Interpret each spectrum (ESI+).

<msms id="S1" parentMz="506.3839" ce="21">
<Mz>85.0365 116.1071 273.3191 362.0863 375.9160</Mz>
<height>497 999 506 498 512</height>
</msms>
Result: Ion formula probably C30H52NO5+. Much of the strong signal is not assigned to this ion. RT 1001 s.

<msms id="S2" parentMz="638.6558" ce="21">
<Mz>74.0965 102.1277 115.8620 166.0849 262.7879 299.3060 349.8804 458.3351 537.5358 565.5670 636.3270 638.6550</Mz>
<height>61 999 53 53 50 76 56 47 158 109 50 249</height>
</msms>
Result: Formula candidates: C40H84N3O2+ (62% of fragment height). RT 1001 s.

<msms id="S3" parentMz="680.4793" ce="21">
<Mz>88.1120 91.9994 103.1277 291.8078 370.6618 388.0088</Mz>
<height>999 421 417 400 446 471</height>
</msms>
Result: The ion is C42H67NO4P+. This ion alone may not settle the call. Much of the strong signal is not assigned to this ion. RT 1001 s.

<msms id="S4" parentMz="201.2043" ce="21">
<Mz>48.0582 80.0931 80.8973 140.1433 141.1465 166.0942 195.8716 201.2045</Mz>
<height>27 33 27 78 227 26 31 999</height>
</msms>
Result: The ion is C12H26NO+. The selected precursor is its M+1 isotope peak. RT 1002 s.

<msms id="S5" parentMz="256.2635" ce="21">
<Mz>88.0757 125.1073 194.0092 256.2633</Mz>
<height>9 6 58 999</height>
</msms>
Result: The ion is C16H34NO+. Possibly formed in the source. The spectrum may be mixed. RT 1003 s.

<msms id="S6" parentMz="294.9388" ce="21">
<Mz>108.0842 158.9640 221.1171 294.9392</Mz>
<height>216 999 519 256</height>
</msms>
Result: Probably not a sample metabolite as such: salt cluster ion, C4O4F6Na3+. A better scan would help confirm this. Estimated probability 0.93. RT 1003 s.

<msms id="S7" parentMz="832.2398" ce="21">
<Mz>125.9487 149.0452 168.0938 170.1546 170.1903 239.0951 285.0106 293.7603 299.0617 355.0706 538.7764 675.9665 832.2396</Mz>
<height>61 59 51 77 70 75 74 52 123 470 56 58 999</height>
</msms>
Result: Likely siloxane background ion. A better scan would help confirm this. Estimated probability 0.93. RT 1004 s.

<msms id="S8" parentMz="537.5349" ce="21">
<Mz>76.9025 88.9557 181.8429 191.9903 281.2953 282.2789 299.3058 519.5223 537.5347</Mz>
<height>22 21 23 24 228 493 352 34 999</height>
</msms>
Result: Likely N-[2-(hexadecanoylamino)ethyl]hexadecanamide, CCCCCCCCCCCCCCCC(=O)NCCNC(=O)CCCCCCCCCCCCCCC or a close isomer (C34H68N2O2, [M+H]+). Estimated probability 0.72. RT 1004 s.
Candidates for C34H68N2O2 [M+H]+, with the chance of each: N-[2-(hexadecanoylamino)ethyl]hexadecanamide, CCCCCCCCCCCCCCCC(=O)NCCNC(=O)CCCCCCCCCCCCCCC (72%); 2-hexyl-N-[2-(2-hexyldecanoylamino)ethyl]decanamide, CCCCCCCCC(CCCCCC)C(=O)NCCNC(=O)C(CCCCCC)CCCCCCCC (4%); none of these (24%)
Peaks: 537.5347 = C34H69N2O2+ (precursor); 299.3058 = C18H39N2O+; 282.2789 = C18H36NO+; 281.2953 = C18H37N2+

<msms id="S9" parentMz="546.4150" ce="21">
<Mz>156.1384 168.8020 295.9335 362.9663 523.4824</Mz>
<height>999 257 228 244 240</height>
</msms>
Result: Formula candidates: C33H56NO5+ (34% of fragment height). The spectrum may be mixed. RT 1004 s.

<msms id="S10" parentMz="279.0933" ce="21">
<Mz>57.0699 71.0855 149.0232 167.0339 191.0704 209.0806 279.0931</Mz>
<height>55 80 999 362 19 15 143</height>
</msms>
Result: Unknown. The spectrum may be mixed. RT 1004 s.

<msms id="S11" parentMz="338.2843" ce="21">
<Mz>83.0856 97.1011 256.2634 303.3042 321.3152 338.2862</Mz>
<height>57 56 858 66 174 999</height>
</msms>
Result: No annotation. The spectrum may be mixed. RT 1004 s.

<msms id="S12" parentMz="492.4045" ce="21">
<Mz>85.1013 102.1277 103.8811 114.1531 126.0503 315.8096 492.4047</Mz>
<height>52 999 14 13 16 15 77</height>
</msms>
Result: Ion formula probably C30H54NO4+. Estimated probability 0.51. RT 1005 s.
Peaks: 492.4047 = C30H54NO4+ (precursor); 102.1277 = C6H16N+; 85.1013 = C6H13+

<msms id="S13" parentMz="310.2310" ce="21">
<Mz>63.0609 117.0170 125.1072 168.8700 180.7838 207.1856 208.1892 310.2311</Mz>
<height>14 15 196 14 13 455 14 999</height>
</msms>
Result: Tentatively N,N'-dicyclohexylthiomorpholine-4-carboximidamide, C1CCC(N=C(NC2CCCCC2)N2CCSCC2)CC1 (C17H31N3S, [M+H]+). A better scan would help confirm this. Estimated probability 0.52. RT 1005 s.
Candidates for C17H31N3S [M+H]+, with the chance of each: N,N'-dicyclohexylthiomorpholine-4-carboximidamide, C1CCC(N=C(NC2CCCCC2)N2CCSCC2)CC1 (52%); none of these (48%)
Peaks: 310.2311 = C17H32N3S+ (precursor); 207.1856 = C13H23N2+; 125.1072 = C7H13N2+

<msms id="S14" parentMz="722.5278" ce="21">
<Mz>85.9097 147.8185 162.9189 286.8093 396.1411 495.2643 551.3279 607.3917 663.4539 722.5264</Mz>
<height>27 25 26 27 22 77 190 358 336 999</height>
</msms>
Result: Mass differences fit C3H9N to 663.4539. Formula candidates: C45H73NO4P+ (70% of fragment height). RT 1005 s.

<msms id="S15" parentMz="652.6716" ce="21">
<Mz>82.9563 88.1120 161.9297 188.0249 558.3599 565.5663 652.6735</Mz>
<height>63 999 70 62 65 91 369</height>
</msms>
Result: Formula candidates: C41H86N3O2+ (56% of fragment height). RT 1005 s.

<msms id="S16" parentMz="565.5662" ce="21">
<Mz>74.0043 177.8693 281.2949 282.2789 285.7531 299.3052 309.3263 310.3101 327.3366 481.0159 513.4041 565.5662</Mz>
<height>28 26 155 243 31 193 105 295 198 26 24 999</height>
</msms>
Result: Likely N-[2-(hexadecanoylamino)ethyl]octadecanamide, CCCCCCCCCCCCCCCCCC(=O)NCCNC(=O)CCCCCCCCCCCCCCC or a close isomer (C36H72N2O2, [M+H]+). Estimated probability 0.72. RT 1005 s.
Candidates for C36H72N2O2 [M+H]+, with the chance of each: N-[2-(hexadecanoylamino)ethyl]octadecanamide, CCCCCCCCCCCCCCCCCC(=O)NCCNC(=O)CCCCCCCCCCCCCCC (72%); none of these (28%)
Peaks: 565.5662 = C36H73N2O2+ (precursor); 327.3366 = C20H43N2O+; 310.3101 = C20H40NO+; 309.3263 = C20H41N2+; 299.3052 = C18H39N2O+; 282.2789 = C18H36NO+; 281.2949 = C18H37N2+

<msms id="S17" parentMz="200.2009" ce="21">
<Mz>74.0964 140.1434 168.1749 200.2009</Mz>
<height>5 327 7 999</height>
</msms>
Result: C12H26NO+; most likely C12H25NO as [M+H]+. No structure assigned. Estimated probability 0.76. RT 1006 s.
Peaks: 200.2009 = C12H26NO+ (precursor); 140.1434 = C9H18N+ loss of C3H8O

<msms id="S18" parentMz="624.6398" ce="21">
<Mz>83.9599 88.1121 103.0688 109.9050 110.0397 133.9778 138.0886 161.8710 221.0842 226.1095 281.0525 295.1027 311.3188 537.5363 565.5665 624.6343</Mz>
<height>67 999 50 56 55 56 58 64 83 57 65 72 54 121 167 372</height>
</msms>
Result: Mass differences fit C3H9N to 565.5665. Formula candidates: C39H82N3O2+ (47% of fragment height). RT 1006 s.

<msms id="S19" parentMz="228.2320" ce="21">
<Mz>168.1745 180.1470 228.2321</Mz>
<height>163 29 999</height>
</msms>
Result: The ion is C14H30NO+. A better scan would help confirm this. Estimated probability 0.91. RT 1006 s.
Peaks: 228.2321 = C14H30NO+ (precursor); 168.1745 = C11H22N+ loss of C3H8O

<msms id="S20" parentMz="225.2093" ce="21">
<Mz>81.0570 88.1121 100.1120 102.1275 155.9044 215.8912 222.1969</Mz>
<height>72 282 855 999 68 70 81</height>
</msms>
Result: Not annotated. The spectrum may be mixed. RT 1006 s.

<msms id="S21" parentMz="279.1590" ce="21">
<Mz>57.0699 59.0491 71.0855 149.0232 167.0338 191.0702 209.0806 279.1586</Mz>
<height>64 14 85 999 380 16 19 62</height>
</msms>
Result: Tentatively MEHP, CCCCC(CC)COC(=O)c1ccccc1C(=O)O (C16H22O4, [M+H]+). Likely class: Benzene and substituted derivatives. Estimated probability 0.67. RT 1007 s.
Candidates for C16H22O4 [M+H]+, with the chance of each: MEHP, CCCCC(CC)COC(=O)c1ccccc1C(=O)O (67%); Octyl hydrogen phthalate, CCCCCCCCOC(=O)c1ccccc1C(=O)O (4%); none of these (29%)
Peaks: 279.1586 = C16H23O4+ (precursor); 167.0338 = C8H7O4+; 149.0232 = C8H5O3+; 71.0855 = C5H11+; 57.0699 = C4H9+

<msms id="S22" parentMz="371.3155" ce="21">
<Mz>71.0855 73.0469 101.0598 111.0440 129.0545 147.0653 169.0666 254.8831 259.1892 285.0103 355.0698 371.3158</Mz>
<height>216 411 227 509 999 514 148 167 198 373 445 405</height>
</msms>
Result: Likely Di(2-ethylhexyl) adipate, CCCCC(CC)COC(=O)CCCCC(=O)OCC(CC)CCCC (C22H42O4, [M+H]+). Likely class: Fatty Acyls. Estimated probability 0.72. RT 1007 s.
Candidates for C22H42O4 [M+H]+, with the chance of each: Di(2-ethylhexyl) adipate, CCCCC(CC)COC(=O)CCCCC(=O)OCC(CC)CCCC (72%); Dioctyl adipate, CCCCCCCCOC(=O)CCCCC(=O)OCCCCCCCC (7%); none of these (21%)
Peaks: 371.3158 = C22H43O4+ (precursor); 147.0653 = C6H11O4+; 129.0545 = C6H9O3+; 111.0440 = C6H7O2+; 101.0598 = C5H9O2+; 71.0855 = C5H11+

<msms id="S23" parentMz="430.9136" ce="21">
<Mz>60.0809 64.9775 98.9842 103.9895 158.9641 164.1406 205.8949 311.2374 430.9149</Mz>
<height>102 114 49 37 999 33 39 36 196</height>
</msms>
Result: Likely inorganic or metal-containing ion. A better scan would help confirm this. Estimated probability 0.78. RT 1007 s.

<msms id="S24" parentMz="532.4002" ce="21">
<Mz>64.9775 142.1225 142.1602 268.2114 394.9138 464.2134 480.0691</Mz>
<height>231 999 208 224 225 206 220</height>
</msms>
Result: Ion formula probably C32H54NO5+. A better scan would help confirm this. The spectrum may be mixed. RT 1007 s.

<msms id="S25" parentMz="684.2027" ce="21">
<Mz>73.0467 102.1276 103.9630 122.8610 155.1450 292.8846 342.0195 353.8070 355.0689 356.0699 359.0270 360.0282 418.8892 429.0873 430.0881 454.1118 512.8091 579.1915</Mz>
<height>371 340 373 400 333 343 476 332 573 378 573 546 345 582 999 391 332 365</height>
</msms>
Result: Likely siloxane background ion. A better scan would help confirm this. Estimated probability 0.93. RT 1007 s.

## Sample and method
Organism: Homo sapiens; human cytomegalovirus
Mass spectrometer: Thermo Orbitrap Exploris 240
Preparation in this study: Cells scraped in cold 50% methanol, two chloroform extractions, dried under nitrogen, resuspended in chloroform:methanol:isopropanol 1:1:1. Reversed-phase Kinetex C18 LC, Orbitrap Exploris 240, positive mode.
Sample: material: cultured primary fibroblast cells; dose: 100 ug/mL; strain: primary human foreskin fibroblasts (HFF); time: 72 hours post infection; method: positive mode, reversed phase C18; treatment: HCMV infection with phosphonoacetic acid
Dataset: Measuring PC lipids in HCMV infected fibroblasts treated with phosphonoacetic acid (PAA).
